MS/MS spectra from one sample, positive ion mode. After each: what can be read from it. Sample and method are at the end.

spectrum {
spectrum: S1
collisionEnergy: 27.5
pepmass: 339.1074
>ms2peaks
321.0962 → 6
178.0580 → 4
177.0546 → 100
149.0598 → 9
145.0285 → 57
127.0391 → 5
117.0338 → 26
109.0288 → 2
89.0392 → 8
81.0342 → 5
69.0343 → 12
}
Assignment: Tentatively HY-N2723, COc1cc(C=CC(=O)OCC2OC(O)C(O)C(O)C2O)ccc1O or a related isomer (C16H20O9, [M+H-H2O]+).
Structure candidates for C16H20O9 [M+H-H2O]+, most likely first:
0.19 HY-N2723, COc1cc(C=CC(=O)OCC2OC(O)C(O)C(O)C2O)ccc1O
0.14 Feruloyl Hexoside, COc1cc(C=CC(=O)OC2OC(CO)C(O)C(O)C2O)ccc1O
0.67 not listed
Peak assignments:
69.0343: C4H5O+
81.0342: C5H5O+
89.0392: C7H5+
117.0338: C8H5O+
127.0391: C6H7O3+
145.0285: C9H5O2+
149.0598: C9H9O2+
177.0546: C10H9O3+

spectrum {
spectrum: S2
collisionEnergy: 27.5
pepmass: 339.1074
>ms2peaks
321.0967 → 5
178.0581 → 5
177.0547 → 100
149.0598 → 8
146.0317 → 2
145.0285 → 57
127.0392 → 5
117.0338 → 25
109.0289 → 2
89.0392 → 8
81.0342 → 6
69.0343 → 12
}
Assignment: Tentatively HY-N2723, COc1cc(C=CC(=O)OCC2OC(O)C(O)C(O)C2O)ccc1O or a related isomer (C16H20O9, [M+H-H2O]+).
Structure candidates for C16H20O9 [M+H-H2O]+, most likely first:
0.19 HY-N2723, COc1cc(C=CC(=O)OCC2OC(O)C(O)C(O)C2O)ccc1O
0.14 Feruloyl Hexoside, COc1cc(C=CC(=O)OC2OC(CO)C(O)C(O)C2O)ccc1O
0.67 not listed
Peak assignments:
69.0343: C4H5O+
81.0342: C5H5O+
89.0392: C7H5+
117.0338: C8H5O+
127.0392: C6H7O3+
145.0285: C9H5O2+
149.0598: C9H9O2+
177.0547: C10H9O3+
321.0967: C16H17O7+ loss of H2O

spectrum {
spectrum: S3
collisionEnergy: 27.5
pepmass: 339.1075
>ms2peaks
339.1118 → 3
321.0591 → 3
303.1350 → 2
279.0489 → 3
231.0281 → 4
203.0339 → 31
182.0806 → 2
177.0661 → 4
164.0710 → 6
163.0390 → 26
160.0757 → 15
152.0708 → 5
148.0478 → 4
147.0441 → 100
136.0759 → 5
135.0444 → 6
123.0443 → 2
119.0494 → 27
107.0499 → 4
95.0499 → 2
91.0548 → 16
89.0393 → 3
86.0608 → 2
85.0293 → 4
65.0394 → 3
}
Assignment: Likely formula C16H18O8 ([M+H]+, ion C16H19O8+).
Structure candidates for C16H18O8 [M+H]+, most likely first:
0.08 O=C(C=Cc1ccc(O)cc1)OC1CC(O)(C(=O)O)CC(O)C1O
0.04 O=C(C=Cc1ccc(O)cc1)OC1(C(=O)O)CC(O)C(O)C(O)C1
0.03 4-P-Coumaroylquinic acid, O=C(C=Cc1ccc(O)cc1)OC1C(O)CC(O)(C(=O)O)CC1O
0.85 not listed
Peak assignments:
91.0548: C7H7+
119.0494: C8H7O+
135.0444: C8H7O2+
147.0441: C9H7O2+
163.0390: C9H7O3+
203.0339: C11H7O4+
339.1118: C16H19O8+ precursor

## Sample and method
Study organism: Schisandra chinensis
Instrument: Q Exactive
Title: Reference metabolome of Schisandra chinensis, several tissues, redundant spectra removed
